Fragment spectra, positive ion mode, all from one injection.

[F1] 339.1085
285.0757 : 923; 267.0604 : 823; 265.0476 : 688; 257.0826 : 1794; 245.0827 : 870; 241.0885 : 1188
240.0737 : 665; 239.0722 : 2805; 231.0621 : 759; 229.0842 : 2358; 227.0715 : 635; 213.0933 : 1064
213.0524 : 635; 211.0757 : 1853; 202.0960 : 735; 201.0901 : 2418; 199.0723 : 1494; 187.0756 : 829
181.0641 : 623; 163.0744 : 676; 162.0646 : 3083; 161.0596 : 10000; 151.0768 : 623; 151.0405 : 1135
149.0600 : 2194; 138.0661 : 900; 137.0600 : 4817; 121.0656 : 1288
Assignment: Best ion formula, uncertain: C16H19O8+. A better scan would help confirm this. (p = 0.66). RT = 186 s.
Peak assignments: 285.0757: C16H13O5+ (3 H2O lost); 227.0715: C14H11O3+; 211.0757: C14H11O2+; 187.0756: C12H11O2+; 161.0596: C10H9O2+; 149.0600: C9H9O2+; 121.0656: C8H9O+

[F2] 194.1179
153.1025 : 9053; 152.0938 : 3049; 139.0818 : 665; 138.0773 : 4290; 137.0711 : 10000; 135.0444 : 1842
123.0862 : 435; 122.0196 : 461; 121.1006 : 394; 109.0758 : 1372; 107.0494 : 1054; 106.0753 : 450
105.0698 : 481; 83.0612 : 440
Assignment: Best ion formula, uncertain: C11H16NO2+. Some main peaks are unassigned, so the spectrum may be mixed. RT = 247 s

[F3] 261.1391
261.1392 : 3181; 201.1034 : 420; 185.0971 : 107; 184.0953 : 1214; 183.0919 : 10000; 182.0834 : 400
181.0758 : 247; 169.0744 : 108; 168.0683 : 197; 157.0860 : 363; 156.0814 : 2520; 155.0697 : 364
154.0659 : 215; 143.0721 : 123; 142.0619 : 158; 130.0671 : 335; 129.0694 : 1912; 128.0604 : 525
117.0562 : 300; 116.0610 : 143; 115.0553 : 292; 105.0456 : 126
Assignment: Precursor loses C6H6 to 183.0919. Tentative formulas, best first: C18H17N2+ (score 0.83, explains 42%). Top candidate: [M+H]+ of C18H16N2. Under C18H17N2+: main product ions: 183.0919 C12H11N2+, 156.0814 C11H10N+, 129.0694 C10H9+. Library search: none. RT = 351 s

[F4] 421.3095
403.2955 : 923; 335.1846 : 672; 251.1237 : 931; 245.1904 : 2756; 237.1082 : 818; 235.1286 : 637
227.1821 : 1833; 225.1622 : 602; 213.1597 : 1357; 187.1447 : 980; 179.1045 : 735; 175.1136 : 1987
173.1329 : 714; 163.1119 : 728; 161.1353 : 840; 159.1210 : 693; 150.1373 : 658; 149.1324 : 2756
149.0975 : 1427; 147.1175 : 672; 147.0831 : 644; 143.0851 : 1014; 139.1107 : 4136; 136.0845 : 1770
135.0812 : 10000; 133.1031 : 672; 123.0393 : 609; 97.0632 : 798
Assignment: By mass alone: 173.1329 C13H17+, 163.1119 C11H15O+, 149.1324 C11H17+, 147.1175 C11H15+, 135.0812 C9H11O+. Formula: undetermined. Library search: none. RT = 453 s

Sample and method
Sample origin: Ceratotherium simum simum
Instrument: maXis
Study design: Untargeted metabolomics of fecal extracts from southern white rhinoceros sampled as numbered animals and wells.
Material: feces
Extract: methanol
Method: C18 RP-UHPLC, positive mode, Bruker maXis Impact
Dataset: SD Zoo - TheWilds - Maxis
